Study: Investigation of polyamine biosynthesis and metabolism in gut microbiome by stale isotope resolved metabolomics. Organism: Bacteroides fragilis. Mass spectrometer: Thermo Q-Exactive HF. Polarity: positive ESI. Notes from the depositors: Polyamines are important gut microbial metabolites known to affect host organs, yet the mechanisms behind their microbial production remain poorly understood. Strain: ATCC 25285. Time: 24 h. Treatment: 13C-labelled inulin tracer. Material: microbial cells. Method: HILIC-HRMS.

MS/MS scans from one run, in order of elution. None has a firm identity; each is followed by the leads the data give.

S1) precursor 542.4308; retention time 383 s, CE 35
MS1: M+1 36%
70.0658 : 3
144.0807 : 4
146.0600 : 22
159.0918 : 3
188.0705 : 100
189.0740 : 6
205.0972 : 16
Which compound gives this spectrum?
C33H56N3O3+; most likely C33H52N2O3 as [M+NH4]+. No structure assigned. Likely class: Carboxylic acids and derivatives.
Peak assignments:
- 146.0600 C9H8NO+
- 188.0705 C11H10NO2+
- 205.0972 C11H13N2O2+

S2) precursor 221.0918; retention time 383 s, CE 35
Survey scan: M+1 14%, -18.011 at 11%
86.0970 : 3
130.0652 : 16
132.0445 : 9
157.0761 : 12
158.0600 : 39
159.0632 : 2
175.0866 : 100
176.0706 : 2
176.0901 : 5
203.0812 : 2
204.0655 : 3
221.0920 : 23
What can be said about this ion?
Tentatively Oxindolylalanine, NC(CC1C(=O)Nc2ccccc21)C(=O)O (C11H12N2O3, [M+H]+).
Structure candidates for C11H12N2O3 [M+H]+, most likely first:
- 0.64 Oxindolylalanine, NC(CC1C(=O)Nc2ccccc21)C(=O)O
- 0.04 O=C(O)C1CC2c3ccccc3NOC2N1
- 0.04 2-(3-amino-2-oxo-3,4-dihydro-1H-quinolin-4-yl)acetic acid, NC1C(=O)Nc2ccccc2C1CC(=O)O
- 0.03 O=C(O)C1CC2(O)c3ccccc3NC2N1
- 0.25 not listed
Peak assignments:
- 130.0652 C9H8N+ (loss of C2H5NO3)
- 132.0445 C8H6NO+ (loss of C3H7NO2)
- 157.0761 C10H9N2+ (loss of CH2O2 + H2O)
- 158.0600 C10H8NO+ (loss of CH5NO2)
- 175.0866 C10H11N2O+ (loss of CH2O2)
- 221.0920 C11H13N2O3+ (precursor)

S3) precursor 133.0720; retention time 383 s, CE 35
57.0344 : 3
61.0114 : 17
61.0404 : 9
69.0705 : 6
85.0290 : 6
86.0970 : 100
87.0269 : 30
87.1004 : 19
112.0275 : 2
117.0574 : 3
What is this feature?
Composition C3H9N4O2+; not identified further. Some main peaks are unassigned, so the spectrum may be mixed. The spectrum may be mixed.

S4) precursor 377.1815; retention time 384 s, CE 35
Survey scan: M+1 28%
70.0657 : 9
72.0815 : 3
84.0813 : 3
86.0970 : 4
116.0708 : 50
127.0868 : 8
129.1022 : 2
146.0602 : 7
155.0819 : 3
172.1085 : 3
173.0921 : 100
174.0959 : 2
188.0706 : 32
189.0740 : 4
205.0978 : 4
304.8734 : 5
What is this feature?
By mass alone: 173.0921 C7H13N2O3+, 127.0868 C6H11N2O+, 116.0708 C5H10NO2+, 70.0657 C4H8N+. Formula candidates: C18H25N4O5+ 0.45. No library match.

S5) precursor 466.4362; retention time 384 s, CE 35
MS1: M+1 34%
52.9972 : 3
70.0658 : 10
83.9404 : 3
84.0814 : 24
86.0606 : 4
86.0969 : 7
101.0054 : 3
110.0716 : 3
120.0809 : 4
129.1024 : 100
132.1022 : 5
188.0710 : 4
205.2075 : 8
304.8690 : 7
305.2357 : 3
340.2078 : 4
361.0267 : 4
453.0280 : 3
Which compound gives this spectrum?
Formula candidates: C28H56N3O2+ 0.80. The first would be C28H55N3O2 as [M+H]+. Under C28H56N3O2+: peaks explained: 132.1022 C6H14NO2+, 129.1024 C6H13N2O+, 120.0809 C8H10N+, 86.0969 C5H12N+, 84.0814 C5H10N+, 70.0658 C4H8N+. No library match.

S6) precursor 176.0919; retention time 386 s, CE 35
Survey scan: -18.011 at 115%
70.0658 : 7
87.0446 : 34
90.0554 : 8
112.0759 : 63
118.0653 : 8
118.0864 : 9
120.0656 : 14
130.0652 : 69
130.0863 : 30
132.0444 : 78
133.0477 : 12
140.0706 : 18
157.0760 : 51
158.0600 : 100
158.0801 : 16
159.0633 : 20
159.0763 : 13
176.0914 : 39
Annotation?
C7H14NO4+; most likely C7H13NO4 as [M+H]+. No structure assigned. Some main peaks are unassigned, so the spectrum may be mixed.

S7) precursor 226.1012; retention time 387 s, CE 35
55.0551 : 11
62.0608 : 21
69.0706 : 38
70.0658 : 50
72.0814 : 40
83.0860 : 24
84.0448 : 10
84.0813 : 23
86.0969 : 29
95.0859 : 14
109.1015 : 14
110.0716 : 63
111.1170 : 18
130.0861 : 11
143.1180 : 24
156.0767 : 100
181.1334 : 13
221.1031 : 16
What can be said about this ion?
C9H13N4O3+; most likely C9H12N4O3 as [M+H]+. No structure assigned. What was isolated is the M+1 isotope of that ion. The spectrum may be mixed.

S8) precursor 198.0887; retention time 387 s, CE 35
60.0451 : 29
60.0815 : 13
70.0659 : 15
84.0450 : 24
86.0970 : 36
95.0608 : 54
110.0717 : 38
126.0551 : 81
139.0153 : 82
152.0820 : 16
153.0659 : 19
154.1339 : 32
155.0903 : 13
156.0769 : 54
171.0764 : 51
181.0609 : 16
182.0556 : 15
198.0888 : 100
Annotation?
Ion formula probably C6H17NO4P+. The call may need more than this one scan.

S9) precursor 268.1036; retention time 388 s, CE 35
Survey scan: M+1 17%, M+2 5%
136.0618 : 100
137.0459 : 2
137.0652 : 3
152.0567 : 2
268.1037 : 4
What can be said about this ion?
Tentatively Adenosine, Nc1ncnc2c1ncn2C1OC(CO)C(O)C1O (C10H13N5O4, [M+H]+).
Structure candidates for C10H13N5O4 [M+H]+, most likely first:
- 0.52 Adenosine, Nc1ncnc2c1ncn2C1OC(CO)C(O)C1O
- 0.04 5-[(6-aminopurin-9-yl)methyl]oxolane-2,3,4-triol, Nc1ncnc2c1ncn2CC1OC(O)C(O)C1O
- 0.44 not listed
Peak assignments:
- 136.0618 C5H6N5+ (loss of C5H8O4)
- 268.1037 C10H14N5O4+ (precursor)

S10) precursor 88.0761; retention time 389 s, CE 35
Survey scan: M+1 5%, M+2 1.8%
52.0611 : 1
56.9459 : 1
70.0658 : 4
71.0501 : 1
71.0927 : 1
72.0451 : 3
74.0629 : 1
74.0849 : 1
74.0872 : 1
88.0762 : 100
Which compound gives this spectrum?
Neutral losses: NH3 to 71.0501, H2O to 70.0658. By mass alone: 72.0451 C3H6NO+, 70.0658 C4H8N+. Formula: undetermined. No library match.

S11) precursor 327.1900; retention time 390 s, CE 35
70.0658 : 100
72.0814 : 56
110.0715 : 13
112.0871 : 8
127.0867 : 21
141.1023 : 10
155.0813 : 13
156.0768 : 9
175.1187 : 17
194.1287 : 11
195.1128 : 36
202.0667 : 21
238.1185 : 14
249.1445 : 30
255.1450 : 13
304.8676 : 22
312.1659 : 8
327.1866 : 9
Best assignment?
Neutral losses: C6H6 to 249.1445. By mass alone: 141.1023 C7H13N2O+, 127.0867 C6H11N2O+, 112.0871 C5H10N3+, 110.0715 C5H8N3+, 72.0814 C4H10N+, 70.0658 C4H8N+. Formula: undetermined. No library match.

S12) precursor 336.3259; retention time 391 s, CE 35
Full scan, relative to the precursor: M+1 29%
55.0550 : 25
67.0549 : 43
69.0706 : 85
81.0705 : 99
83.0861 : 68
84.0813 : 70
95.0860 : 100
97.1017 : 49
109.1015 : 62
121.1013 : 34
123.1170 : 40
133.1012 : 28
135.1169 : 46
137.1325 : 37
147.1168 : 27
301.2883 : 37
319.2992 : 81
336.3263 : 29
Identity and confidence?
Tentatively the lipid FA 22:2 amide (C22H41NO, [M+H]+).
Peak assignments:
- 55.0550 C4H7+
- 67.0549 C5H7+
- 69.0706 C5H9+
- 81.0705 C6H9+
- 83.0861 C6H11+
- 84.0813 C5H10N+
- 95.0860 C7H11+
- 97.1017 C7H13+
- 109.1015 C8H13+
- 121.1013 C9H13+
- 123.1170 C9H15+
- 133.1012 C10H13+
- 135.1169 C10H15+
- 137.1325 C10H17+ (loss of C12H25NO)
- 147.1168 C11H15+ (loss of C11H27NO)
- 319.2992 C22H39O+ (loss of NH3)
- 336.3263 C22H42NO+ (precursor)

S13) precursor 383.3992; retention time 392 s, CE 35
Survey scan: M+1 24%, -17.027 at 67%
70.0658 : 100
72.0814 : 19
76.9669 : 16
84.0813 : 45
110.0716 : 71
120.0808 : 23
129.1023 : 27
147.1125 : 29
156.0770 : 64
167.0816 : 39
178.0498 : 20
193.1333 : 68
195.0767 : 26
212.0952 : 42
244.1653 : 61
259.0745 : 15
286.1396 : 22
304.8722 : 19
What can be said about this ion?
Composition C24H51N2O+; not identified further. This ion alone may not settle the call. Some main peaks are unassigned, so the spectrum may be mixed.

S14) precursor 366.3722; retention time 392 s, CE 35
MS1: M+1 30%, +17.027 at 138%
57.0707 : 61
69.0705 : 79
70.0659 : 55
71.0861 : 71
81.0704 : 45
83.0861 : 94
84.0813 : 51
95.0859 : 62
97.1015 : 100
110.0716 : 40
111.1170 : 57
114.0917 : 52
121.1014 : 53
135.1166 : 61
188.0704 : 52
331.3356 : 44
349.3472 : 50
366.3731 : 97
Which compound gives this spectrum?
Composition C24H48NO+; not identified further.
Peak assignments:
- 57.0707 C4H9+
- 69.0705 C5H9+
- 70.0659 C4H8N+
- 71.0861 C5H11+
- 81.0704 C6H9+
- 83.0861 C6H11+
- 84.0813 C5H10N+
- 95.0859 C7H11+
- 97.1015 C7H13+
- 111.1170 C8H15+
- 114.0917 C6H12NO+
- 121.1014 C9H13+
- 135.1166 C10H15+
- 331.3356 C24H43+ (loss of H2O + NH3)
- 349.3472 C24H45O+ (loss of NH3)
- 366.3731 C24H48NO+ (precursor)

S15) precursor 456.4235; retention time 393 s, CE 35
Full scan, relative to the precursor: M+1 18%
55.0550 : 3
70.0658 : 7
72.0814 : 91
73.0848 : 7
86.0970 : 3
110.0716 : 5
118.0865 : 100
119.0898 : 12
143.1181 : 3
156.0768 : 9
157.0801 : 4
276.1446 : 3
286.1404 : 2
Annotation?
By mass alone: 156.0768 C6H10N3O2+, 118.0865 C5H12NO2+, 110.0716 C5H8N3+, 72.0814 C4H10N+, 70.0658 C4H8N+. Formula: undetermined. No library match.

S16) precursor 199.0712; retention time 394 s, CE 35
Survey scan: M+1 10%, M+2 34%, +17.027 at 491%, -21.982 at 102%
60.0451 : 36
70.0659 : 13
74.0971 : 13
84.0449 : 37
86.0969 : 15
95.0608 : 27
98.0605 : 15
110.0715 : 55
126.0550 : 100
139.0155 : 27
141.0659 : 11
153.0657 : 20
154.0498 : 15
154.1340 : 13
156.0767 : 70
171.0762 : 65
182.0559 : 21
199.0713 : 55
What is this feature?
Ion formula probably C8H11N2O4+.
Peak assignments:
- 60.0451 C2H6NO+ (loss of C6H5NO3)
- 70.0659 C4H8N+ (loss of C4H3NO4)
- 84.0449 C4H6NO+ (loss of C4H5NO3)
- 95.0608 C5H7N2+ (loss of C3H4O4)
- 98.0605 C5H8NO+ (loss of C3H3NO3)
- 126.0550 C6H8NO2+ (loss of C2H3NO2)
- 141.0659 C6H9N2O2+ (loss of C2H2O2)
- 153.0657 C7H9N2O2+ (loss of CH2O2)
- 154.0498 C7H8NO3+ (loss of CH3NO)
- 171.0762 C7H11N2O3+ (loss of CO)
- 199.0713 C8H11N2O4+ (precursor)

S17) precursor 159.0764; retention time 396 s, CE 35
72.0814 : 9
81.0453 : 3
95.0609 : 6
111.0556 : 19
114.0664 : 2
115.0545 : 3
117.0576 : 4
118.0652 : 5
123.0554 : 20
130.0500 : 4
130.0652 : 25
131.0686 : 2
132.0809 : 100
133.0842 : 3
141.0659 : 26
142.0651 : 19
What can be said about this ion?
Composition C6H11N2O3+; not identified further. Possibly formed in the source. The spectrum may be mixed.

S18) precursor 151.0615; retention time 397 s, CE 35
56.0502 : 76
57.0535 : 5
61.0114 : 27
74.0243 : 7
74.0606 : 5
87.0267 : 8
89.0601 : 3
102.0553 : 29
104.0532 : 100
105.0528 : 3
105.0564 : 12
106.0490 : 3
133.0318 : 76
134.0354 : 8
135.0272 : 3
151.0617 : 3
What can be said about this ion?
[M+H]+ of C5H11NO2S, probably Methionine, CSCCC(N)C(=O)O. Likely class: Carboxylic acids and derivatives. What was isolated is the M+1 isotope of that ion.

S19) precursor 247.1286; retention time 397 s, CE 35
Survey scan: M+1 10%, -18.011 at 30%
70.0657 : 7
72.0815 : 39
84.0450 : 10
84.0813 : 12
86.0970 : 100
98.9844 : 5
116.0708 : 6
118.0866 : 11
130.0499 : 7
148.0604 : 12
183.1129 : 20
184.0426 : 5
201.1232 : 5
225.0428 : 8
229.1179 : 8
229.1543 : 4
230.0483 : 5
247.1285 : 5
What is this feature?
C10H19N2O5+; most likely C10H18N2O5 as [M+H]+. No structure assigned. Likely class: Carboxylic acids and derivatives.
Structure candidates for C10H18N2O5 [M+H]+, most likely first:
- 0.13 Ile-Asp, CCC(C)C(N)C(=O)NC(CC(=O)O)C(=O)O
- 0.11 Leu-Asp, CC(C)CC(N)C(=O)NC(CC(=O)O)C(=O)O
- 0.07 Asp-Ile, CCC(C)C(NC(=O)C(N)CC(=O)O)C(=O)O
- 0.69 not listed
Peak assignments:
- 70.0657 C4H8N+ (loss of C6H11NO5)
- 72.0815 C4H10N+ (loss of C6H9NO5)
- 84.0450 C4H6NO+ (loss of C6H13NO4)
- 84.0813 C5H10N+ (loss of C5H9NO5)
- 86.0970 C5H12N+ (loss of C5H7NO5)
- 116.0708 C5H10NO2+ (loss of C5H9NO3)
- 118.0866 C5H12NO2+ (loss of C5H7NO3)
- 130.0499 C5H8NO3+ (loss of C5H11NO2)
- 148.0604 C5H10NO4+ (loss of C5H9NO)
- 183.1129 C9H15N2O2+ (loss of CH2O2 + H2O)
- 201.1232 C9H17N2O3+ (loss of CH2O2)
- 247.1285 C10H19N2O5+ (precursor)

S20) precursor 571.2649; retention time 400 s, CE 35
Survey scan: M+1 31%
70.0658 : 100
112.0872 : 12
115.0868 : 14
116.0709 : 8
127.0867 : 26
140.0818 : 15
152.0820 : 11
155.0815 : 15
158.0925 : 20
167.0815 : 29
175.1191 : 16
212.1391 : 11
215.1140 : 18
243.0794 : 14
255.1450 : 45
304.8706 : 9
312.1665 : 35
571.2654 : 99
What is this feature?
C23H39N8O7S+; most likely C23H38N8O7S as [M+H]+. No structure assigned.
Structure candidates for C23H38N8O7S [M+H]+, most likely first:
- 0.11 CSCCC(NC(=O)C1CCC(=O)N1)C(=O)NCC(=O)N1CCCC1C(=O)NC(CCCNC(=N)N)C(=O)O (in silico)
- 0.89 not listed
Peak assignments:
- 70.0658 C4H8N+
- 112.0872 C5H10N3+
- 115.0868 C5H11N2O+
- 116.0709 C5H10NO2+
- 127.0867 C6H11N2O+
- 140.0818 C6H10N3O+
- 152.0820 C7H10N3O+
- 155.0815 C7H11N2O2+
- 158.0925 C6H12N3O2+
- 167.0815 C8H11N2O2+
- 175.1191 C6H15N4O2+
- 212.1391 C10H18N3O2+
- 215.1140 C8H15N4O3+
- 571.2654 C23H39N8O7S+ (precursor)

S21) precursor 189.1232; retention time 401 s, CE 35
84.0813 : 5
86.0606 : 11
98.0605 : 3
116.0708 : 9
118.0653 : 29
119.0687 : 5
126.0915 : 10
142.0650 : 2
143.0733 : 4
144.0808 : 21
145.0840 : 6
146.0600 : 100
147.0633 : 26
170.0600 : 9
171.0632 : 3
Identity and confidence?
Composition C8H17N2O3+; not identified further. Possibly formed in the source. Some main peaks are unassigned, so the spectrum may be mixed. The spectrum may be mixed.

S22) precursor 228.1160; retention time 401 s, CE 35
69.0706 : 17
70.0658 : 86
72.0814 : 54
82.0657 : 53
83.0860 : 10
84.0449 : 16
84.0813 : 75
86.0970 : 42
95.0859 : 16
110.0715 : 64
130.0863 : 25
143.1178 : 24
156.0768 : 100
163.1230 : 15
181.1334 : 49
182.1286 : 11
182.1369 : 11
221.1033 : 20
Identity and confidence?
By mass alone: 163.1230 C10H15N2+, 110.0715 C5H8N3+, 95.0859 C7H11+, 86.0970 C5H12N+, 84.0813 C5H10N+, 84.0449 C4H6NO+, 83.0860 C6H11+, 82.0657 C5H8N+, 72.0814 C4H10N+, 70.0658 C4H8N+, 69.0706 C5H9+. Formula: undetermined. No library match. The spectrum may be mixed.

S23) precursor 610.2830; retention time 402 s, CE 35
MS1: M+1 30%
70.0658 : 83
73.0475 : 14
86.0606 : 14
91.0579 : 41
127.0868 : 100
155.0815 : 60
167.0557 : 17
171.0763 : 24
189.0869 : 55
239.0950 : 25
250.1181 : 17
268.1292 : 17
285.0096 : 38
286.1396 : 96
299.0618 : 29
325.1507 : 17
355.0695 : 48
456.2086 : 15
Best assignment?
[M+H]+ of C26H39N7O10; a weak lead is NCC(=O)N1CCCC1C(=O)N1CC(O)CC1C(=O)NCC(=O)N1CCCC1C(=O)N1CC(O)CC1C(=O)NCC(=O)O or something close to it.
Structure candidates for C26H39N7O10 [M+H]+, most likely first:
- 0.39 NCC(=O)N1CCCC1C(=O)N1CC(O)CC1C(=O)NCC(=O)N1CCCC1C(=O)N1CC(O)CC1C(=O)NCC(=O)O
- 0.61 not listed
Peak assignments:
- 70.0658 C4H8N+
- 86.0606 C4H8NO+
- 127.0868 C6H11N2O+
- 155.0815 C7H11N2O2+
- 167.0557 C5H11O6+
- 171.0763 C7H11N2O3+
- 189.0869 C7H13N2O4+
- 239.0950 C15H13NO2+•
- 250.1181 C10H14N6O2+•
- 268.1292 C12H18N3O4+
- 286.1396 C12H20N3O5+
- 456.2086 C19H30N5O8+ (loss of C7H10N2O2)

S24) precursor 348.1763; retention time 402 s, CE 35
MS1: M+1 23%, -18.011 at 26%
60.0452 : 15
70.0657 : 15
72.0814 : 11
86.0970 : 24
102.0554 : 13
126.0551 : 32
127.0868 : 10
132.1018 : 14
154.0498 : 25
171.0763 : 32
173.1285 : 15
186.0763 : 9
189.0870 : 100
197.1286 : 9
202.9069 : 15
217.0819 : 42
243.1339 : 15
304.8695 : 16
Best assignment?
[M+H]+ of C14H25N3O7; a weak lead is Ser-Glu-Ile, CCC(C)C(NC(=O)C(CCC(=O)O)NC(=O)C(N)CO)C(=O)O or something close to it.
Structure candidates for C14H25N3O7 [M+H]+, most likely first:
- 0.24 Ser-Glu-Leu, CC(C)CC(NC(=O)C(CCC(=O)O)NC(=O)C(N)CO)C(=O)O
- 0.07 Ser-Glu-Ile, CCC(C)C(NC(=O)C(CCC(=O)O)NC(=O)C(N)CO)C(=O)O
- 0.69 not listed
Peak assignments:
- 60.0452 C2H6NO+
- 70.0657 C4H8N+
- 72.0814 C4H10N+
- 86.0970 C5H12N+
- 102.0554 C4H8NO2+
- 126.0551 C6H8NO2+
- 127.0868 C6H11N2O+
- 132.1018 C6H14NO2+
- 154.0498 C7H8NO3+ (loss of C7H18N2O4)
- 171.0763 C7H11N2O3+ (loss of C7H15NO4)
- 173.1285 C8H17N2O2+ (loss of C6H9NO5)
- 186.0763 C8H12NO4+ (loss of C6H14N2O3)
- 189.0870 C7H13N2O4+ (loss of C7H13NO3)
- 197.1286 C10H17N2O2+ (loss of C4H9NO5)
- 217.0819 C8H13N2O5+ (loss of C6H13NO2)
- 243.1339 C11H19N2O4+ (loss of C3H7NO3)

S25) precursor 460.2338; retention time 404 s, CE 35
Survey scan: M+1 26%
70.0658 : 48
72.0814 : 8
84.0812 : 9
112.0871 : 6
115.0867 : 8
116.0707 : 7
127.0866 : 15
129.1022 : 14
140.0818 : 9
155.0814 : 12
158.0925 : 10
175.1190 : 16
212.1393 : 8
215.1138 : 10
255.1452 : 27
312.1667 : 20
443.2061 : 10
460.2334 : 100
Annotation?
C18H34N7O5S+; most likely C18H33N7O5S as [M+H]+. No structure assigned.
Structure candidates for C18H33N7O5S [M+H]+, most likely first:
- 0.14 CSCCC(N)C(=O)NCC(=O)N1CCCC1C(=O)NC(CCCNC(=N)N)C(=O)O (in silico)
- 0.03 CSCCC(NC(=O)CN)C(=O)N1CCCC1C(=O)NC(CCCN=C(N)N)C(=O)O
- 0.83 not listed
Peak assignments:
- 70.0658 C4H8N+
- 72.0814 C4H10N+
- 84.0812 C5H10N+
- 112.0871 C5H10N3+
- 115.0867 C5H11N2O+
- 116.0707 C5H10NO2+
- 127.0866 C6H11N2O+
- 129.1022 C6H13N2O+
- 140.0818 C6H10N3O+
- 155.0814 C7H11N2O2+
- 158.0925 C6H12N3O2+
- 175.1190 C6H15N4O2+
- 212.1393 C10H18N3O2+
- 215.1138 C8H15N4O3+
- 255.1452 C11H19N4O3+
- 312.1667 C13H22N5O4+ (loss of C5H12N2OS)
- 460.2334 C18H34N7O5S+ (precursor)
